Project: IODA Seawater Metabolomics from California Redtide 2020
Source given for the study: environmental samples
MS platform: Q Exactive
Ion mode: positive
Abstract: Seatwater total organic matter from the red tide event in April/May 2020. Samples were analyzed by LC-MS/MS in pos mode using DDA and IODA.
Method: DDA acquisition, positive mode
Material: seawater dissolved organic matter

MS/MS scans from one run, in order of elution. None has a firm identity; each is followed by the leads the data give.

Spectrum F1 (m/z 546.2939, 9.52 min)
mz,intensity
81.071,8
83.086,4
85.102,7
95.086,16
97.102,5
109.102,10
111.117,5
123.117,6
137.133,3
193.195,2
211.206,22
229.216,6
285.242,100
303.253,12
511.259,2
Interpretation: A weak lead: SQMG 14:0, C23H44O11S, [M+NH4]+.
Fragment ions: 303.253 C17H35O4+ | 285.242 C17H33O3+ | 229.216 C14H29O2+ | 211.206 C14H27O+ | 123.117 C9H15+ | 111.117 C8H15+ | 109.102 C8H13+ | 97.102 C7H13+ | 95.086 C7H11+ | 85.102 C6H13+ | 81.071 C6H9+

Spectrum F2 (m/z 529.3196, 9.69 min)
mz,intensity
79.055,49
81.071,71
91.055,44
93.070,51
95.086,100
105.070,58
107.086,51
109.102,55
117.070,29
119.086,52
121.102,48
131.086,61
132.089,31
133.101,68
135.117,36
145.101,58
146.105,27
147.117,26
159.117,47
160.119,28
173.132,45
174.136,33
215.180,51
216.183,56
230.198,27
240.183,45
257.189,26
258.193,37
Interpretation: Small ions: 174.136 C6H16N5O+, 173.132 C13H17+, 159.117 C12H15+, 147.117 C11H15+, 135.117 C10H15+, 131.086 C10H11+, 119.086 C9H11+, 117.070 C9H9+, 109.102 C8H13+, 107.086 C8H11+, 105.070 C8H9+, 95.086 C7H11+, 93.070 C7H9+, 91.055 C7H7+, 81.071 C6H9+, 79.055 C6H7+.

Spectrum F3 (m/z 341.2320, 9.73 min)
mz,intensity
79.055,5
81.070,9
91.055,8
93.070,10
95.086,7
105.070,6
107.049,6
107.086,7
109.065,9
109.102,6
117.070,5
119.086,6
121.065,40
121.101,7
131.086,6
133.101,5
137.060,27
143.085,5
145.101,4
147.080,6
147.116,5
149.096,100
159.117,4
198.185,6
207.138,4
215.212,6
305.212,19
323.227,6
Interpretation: C19H33O5+; most likely C19H32O5 as [M+H]+. No structure assigned.
Fragment ions: 305.212 C19H29O3+ | 207.138 C13H19O2+ | 159.117 C12H15+ | 149.096 C10H13O+ | 147.116 C11H15+ | 147.080 C10H11O+ | 143.085 C11H11+ | 137.060 C8H9O2+ | 131.086 C10H11+ | 121.065 C8H9O+ | 119.086 C9H11+ | 117.070 C9H9+ | 109.102 C8H13+ | 109.065 C7H9O+ | 107.086 C8H11+ | 107.049 C7H7O+ | 105.070 C8H9+ | 95.086 C7H11+ | 93.070 C7H9+ | 91.055 C7H7+ | 81.070 C6H9+ | 79.055 C6H7+

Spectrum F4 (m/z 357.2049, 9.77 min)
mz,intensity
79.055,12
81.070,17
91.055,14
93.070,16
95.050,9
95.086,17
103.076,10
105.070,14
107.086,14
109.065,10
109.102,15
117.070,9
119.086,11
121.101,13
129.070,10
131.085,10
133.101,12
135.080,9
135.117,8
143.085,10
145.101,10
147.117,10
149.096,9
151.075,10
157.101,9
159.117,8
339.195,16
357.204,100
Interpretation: Tentative composition C20H30NaO4+. Another ion of the same compound would help confirm this.
Fragment ions: 357.204 C20H30NaO4+ precursor | 159.117 C12H15+ | 151.075 C9H11O2+ | 149.096 C10H13O+ | 147.117 C11H15+ | 143.085 C11H11+ | 135.117 C10H15+ | 135.080 C9H11O+ | 131.085 C10H11+ | 129.070 C10H9+ | 119.086 C9H11+ | 117.070 C9H9+ | 109.102 C8H13+ | 109.065 C7H9O+ | 107.086 C8H11+ | 105.070 C8H9+ | 103.076 C5H11O2+ | 95.086 C7H11+ | 95.050 C6H7O+ | 93.070 C7H9+ | 91.055 C7H7+ | 81.070 C6H9+ | 79.055 C6H7+

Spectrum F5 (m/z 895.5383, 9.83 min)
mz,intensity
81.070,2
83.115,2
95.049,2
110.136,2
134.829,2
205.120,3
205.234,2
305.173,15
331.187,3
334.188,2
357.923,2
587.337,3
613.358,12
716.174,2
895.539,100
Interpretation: Small ions: 95.049 C6H7O+, 81.070 C6H9+.

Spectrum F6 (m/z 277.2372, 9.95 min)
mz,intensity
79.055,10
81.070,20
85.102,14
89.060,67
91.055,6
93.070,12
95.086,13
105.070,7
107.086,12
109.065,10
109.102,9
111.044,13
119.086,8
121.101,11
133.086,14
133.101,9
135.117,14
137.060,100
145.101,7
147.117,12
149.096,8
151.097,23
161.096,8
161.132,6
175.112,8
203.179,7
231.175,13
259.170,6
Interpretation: C15H33O4+; most likely C15H32O4 as [M+H]+. No structure assigned.
Candidates for C15H32O4 [M+H]+, with the chance of each: 0.44 2-[2-(2-nonoxyethoxy)ethoxy]ethanol, CCCCCCCCCOCCOCCOCCO | 0.56 not listed
Fragment ions: 161.132 C12H17+ | 151.097 C6H15O4+ | 147.117 C11H15+ | 135.117 C10H15+ | 119.086 C9H11+ | 109.102 C8H13+ | 109.065 C7H9O+ | 107.086 C8H11+ | 105.070 C8H9+ | 95.086 C7H11+ | 93.070 C7H9+ | 91.055 C7H7+ | 85.102 C6H13+ | 81.070 C6H9+ | 79.055 C6H7+

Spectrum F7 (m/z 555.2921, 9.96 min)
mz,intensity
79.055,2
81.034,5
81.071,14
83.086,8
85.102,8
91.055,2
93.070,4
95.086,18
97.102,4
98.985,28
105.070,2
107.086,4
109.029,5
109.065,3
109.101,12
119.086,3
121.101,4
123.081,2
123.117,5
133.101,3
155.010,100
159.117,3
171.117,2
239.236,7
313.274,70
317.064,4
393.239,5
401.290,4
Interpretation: Probably LPI 16:0, C25H49O12P, as [M+H-H2O]+.
Fragment ions: 401.290 C22H41O6+ | 317.064 C9H18O10P+ | 313.274 C19H37O3+ | 155.010 C3H8O5P+ | 123.117 C9H15+ | 109.101 C8H13+ | 109.029 C6H5O2+ | 98.985 H4O4P+ | 97.102 C7H13+ | 95.086 C7H11+ | 85.102 C6H13+ | 83.086 C6H11+ | 81.071 C6H9+ | 81.034 C5H5O+

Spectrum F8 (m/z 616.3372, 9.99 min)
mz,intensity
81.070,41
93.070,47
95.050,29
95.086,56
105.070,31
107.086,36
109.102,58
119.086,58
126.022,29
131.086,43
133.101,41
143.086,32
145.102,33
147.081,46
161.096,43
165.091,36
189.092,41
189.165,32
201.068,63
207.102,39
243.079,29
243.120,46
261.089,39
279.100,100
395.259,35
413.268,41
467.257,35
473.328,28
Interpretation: Small ions: 143.086 C11H11+, 131.086 C10H11+, 119.086 C9H11+, 109.102 C8H13+, 107.086 C8H11+, 105.070 C8H9+, 95.086 C7H11+, 95.050 C6H7O+, 93.070 C7H9+, 81.070 C6H9+.

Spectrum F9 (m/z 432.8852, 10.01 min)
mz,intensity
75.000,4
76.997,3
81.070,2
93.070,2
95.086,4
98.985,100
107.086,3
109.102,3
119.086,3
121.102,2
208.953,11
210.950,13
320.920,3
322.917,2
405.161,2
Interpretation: Reads as inorganic or metal-containing ion.

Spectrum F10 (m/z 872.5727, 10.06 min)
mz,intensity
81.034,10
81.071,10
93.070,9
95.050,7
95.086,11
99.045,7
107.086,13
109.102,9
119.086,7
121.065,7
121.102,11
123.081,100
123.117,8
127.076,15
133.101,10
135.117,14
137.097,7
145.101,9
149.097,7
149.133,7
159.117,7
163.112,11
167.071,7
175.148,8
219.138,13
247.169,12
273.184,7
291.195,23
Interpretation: Tentative composition C46H82NO14+.
Fragment ions: 291.195 C18H27O3+ | 247.169 C16H23O2+ | 219.138 C14H19O2+ | 175.148 C13H19+ | 167.071 C9H11O3+ | 163.112 C11H15O+ | 159.117 C12H15+ | 149.133 C11H17+ | 149.097 C10H13O+ | 137.097 C9H13O+ | 135.117 C10H15+ | 127.076 C7H11O2+ | 123.117 C9H15+ | 123.081 C8H11O+ | 121.065 C8H9O+ | 119.086 C9H11+ | 109.102 C8H13+ | 107.086 C8H11+ | 99.045 C5H7O2+ | 95.086 C7H11+ | 95.050 C6H7O+ | 93.070 C7H9+ | 81.071 C6H9+ | 81.034 C5H5O+

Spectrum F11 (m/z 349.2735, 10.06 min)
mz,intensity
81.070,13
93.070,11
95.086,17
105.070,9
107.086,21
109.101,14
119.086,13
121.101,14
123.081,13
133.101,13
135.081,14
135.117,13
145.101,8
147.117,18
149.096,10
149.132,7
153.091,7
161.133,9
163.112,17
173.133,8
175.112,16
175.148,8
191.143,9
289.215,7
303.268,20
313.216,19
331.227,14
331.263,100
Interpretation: The ion is C22H37O3+.
Candidates for C22H36O3 [M+H]+, with the chance of each: 0.06 CC=Cc1oc(CCCCCCCCCCCCC(=O)O)c(C)c1C (in silico) | 0.06 CCCC=Cc1oc(CCCCCCCCCCC(=O)O)c(C)c1C | 0.88 not listed
Fragment ions: 191.143 C13H19O+ | 175.148 C13H19+ | 175.112 C12H15O+ | 173.133 C13H17+ | 163.112 C11H15O+ | 161.133 C12H17+ | 153.091 C9H13O2+ | 149.132 C11H17+ | 149.096 C10H13O+ | 147.117 C11H15+ | 135.117 C10H15+ | 135.081 C9H11O+ | 123.081 C8H11O+ | 119.086 C9H11+ | 109.101 C8H13+ | 107.086 C8H11+ | 105.070 C8H9+ | 95.086 C7H11+ | 93.070 C7H9+ | 81.070 C6H9+

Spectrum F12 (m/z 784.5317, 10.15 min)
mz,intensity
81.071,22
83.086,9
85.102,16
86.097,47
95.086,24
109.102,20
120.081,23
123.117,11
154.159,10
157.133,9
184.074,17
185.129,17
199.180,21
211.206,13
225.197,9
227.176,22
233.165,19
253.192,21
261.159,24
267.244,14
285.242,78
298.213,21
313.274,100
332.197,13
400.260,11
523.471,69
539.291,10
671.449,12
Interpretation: Small ions: 154.159 C10H20N+, 123.117 C9H15+, 120.081 C8H10N+, 109.102 C8H13+, 95.086 C7H11+, 86.097 C5H12N+, 85.102 C6H13+, 83.086 C6H11+, 81.071 C6H9+.

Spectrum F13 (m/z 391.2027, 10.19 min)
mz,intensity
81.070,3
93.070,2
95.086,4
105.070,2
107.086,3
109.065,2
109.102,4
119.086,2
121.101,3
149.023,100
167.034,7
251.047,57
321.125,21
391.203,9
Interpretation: The ion is C22H32O4P+.

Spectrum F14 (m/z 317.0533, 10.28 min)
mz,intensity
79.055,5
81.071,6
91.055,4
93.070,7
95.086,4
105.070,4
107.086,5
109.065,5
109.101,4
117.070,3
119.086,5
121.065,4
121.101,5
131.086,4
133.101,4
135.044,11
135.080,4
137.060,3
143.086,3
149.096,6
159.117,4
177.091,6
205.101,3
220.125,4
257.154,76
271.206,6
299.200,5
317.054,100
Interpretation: Small ions: 135.080 C9H11O+, 121.065 C8H9O+, 109.101 C8H13+, 109.065 C7H9O+, 107.086 C8H11+, 105.070 C8H9+, 95.086 C7H11+, 93.070 C7H9+, 91.055 C7H7+, 81.071 C6H9+, 79.055 C6H7+.

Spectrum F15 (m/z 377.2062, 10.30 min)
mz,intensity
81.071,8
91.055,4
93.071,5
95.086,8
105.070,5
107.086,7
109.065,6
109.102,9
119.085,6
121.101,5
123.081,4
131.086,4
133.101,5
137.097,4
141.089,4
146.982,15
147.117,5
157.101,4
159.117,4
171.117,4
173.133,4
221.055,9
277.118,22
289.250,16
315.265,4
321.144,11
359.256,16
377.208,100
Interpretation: C16H35NaO6P+; most likely C16H35O6P as [M+Na]+. No structure assigned. Another ion of the same compound would help confirm this.
Fragment ions: 377.208 C16H35NaO6P+ precursor | 321.144 C12H27NaO6P+ | 277.118 C10H23NaO5P+ | 221.055 C6H15NaO5P+ | 173.133 C13H17+ | 171.117 C13H15+ | 159.117 C12H15+ | 157.101 C12H13+ | 147.117 C11H15+ | 146.982 C2H5NaO4P+ | 141.089 C6H14NaO2+ | 137.097 C9H13O+ | 131.086 C10H11+ | 123.081 C8H11O+ | 119.085 C9H11+ | 109.102 C8H13+ | 109.065 C7H9O+ | 107.086 C8H11+ | 105.070 C8H9+ | 95.086 C7H11+ | 93.071 C7H9+ | 91.055 C7H7+ | 81.071 C6H9+

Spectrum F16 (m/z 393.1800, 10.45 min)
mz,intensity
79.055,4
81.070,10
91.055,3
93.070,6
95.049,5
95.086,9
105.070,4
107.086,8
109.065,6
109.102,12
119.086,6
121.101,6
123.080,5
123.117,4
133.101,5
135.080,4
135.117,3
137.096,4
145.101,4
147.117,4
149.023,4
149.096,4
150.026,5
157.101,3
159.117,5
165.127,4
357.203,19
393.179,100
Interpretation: Small ions: 159.117 C12H15+, 157.101 C12H13+, 147.117 C11H15+, 135.117 C10H15+, 123.117 C9H15+, 119.086 C9H11+, 109.102 C8H13+, 109.065 C7H9O+, 107.086 C8H11+, 105.070 C8H9+, 95.086 C7H11+, 95.049 C6H7O+, 93.070 C7H9+, 91.055 C7H7+, 81.070 C6H9+, 79.055 C6H7+.

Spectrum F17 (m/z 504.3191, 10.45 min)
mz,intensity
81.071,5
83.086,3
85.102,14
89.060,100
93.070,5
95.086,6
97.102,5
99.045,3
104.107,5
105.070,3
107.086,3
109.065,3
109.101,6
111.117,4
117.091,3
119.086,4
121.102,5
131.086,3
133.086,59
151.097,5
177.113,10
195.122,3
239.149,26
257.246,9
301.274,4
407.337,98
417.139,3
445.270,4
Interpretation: Likely C12-alkyl-5-ethoxy-sulfate, CCCCCCCCCCCCOCCOCCOCCOCCOCCOS(=O)(=O)O or a close isomer (C22H46O9S, [M+NH4]+).
Candidates for C22H46O9S [M+NH4]+, with the chance of each: 0.73 C12-alkyl-5-ethoxy-sulfate, CCCCCCCCCCCCOCCOCCOCCOCCOCCOS(=O)(=O)O | 0.27 not listed
Fragment ions: 407.337 C22H47O6+ | 301.274 C18H37O3+ | 239.149 C10H23O6+ | 177.113 C8H17O4+ | 151.097 C6H15O4+ | 109.101 C8H13+ | 97.102 C7H13+ | 95.086 C7H11+ | 93.070 C7H9+ | 89.060 C4H9O2+ | 85.102 C6H13+ | 81.071 C6H9+

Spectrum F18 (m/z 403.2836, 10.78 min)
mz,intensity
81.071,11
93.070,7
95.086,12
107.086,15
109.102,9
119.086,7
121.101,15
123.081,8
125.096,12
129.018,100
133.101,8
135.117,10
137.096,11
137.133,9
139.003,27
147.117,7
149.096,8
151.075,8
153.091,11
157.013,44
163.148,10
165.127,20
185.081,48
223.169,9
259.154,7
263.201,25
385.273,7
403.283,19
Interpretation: Tentative composition C25H39O4+.
Fragment ions: 403.283 C25H39O4+ precursor | 385.273 C25H37O3+ | 263.201 C17H27O2+ | 223.169 C14H23O2+ | 185.081 C9H13O4+ | 165.127 C11H17O+ | 163.148 C12H19+ | 153.091 C9H13O2+ | 151.075 C9H11O2+ | 149.096 C10H13O+ | 147.117 C11H15+ | 137.133 C10H17+ | 137.096 C9H13O+ | 135.117 C10H15+ | 129.018 C5H5O4+ | 125.096 C8H13O+ | 123.081 C8H11O+ | 119.086 C9H11+ | 109.102 C8H13+ | 107.086 C8H11+ | 95.086 C7H11+ | 93.070 C7H9+ | 81.071 C6H9+

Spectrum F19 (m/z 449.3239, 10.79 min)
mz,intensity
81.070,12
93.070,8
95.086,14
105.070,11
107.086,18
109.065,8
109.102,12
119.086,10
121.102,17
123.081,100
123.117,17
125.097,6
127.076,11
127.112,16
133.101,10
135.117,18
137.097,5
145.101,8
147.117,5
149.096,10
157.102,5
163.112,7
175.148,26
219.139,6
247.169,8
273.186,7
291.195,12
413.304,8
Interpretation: Tentative composition C27H45O5+. Another ion of the same compound would help confirm this.
Fragment ions: 291.195 C18H27O3+ | 273.186 C18H25O2+ | 219.139 C14H19O2+ | 175.148 C13H19+ | 163.112 C11H15O+ | 157.102 C12H13+ | 149.096 C10H13O+ | 147.117 C11H15+ | 137.097 C9H13O+ | 135.117 C10H15+ | 127.112 C8H15O+ | 127.076 C7H11O2+ | 125.097 C8H13O+ | 123.117 C9H15+ | 123.081 C8H11O+ | 119.086 C9H11+ | 109.102 C8H13+ | 109.065 C7H9O+ | 107.086 C8H11+ | 105.070 C8H9+ | 95.086 C7H11+ | 93.070 C7H9+ | 81.070 C6H9+
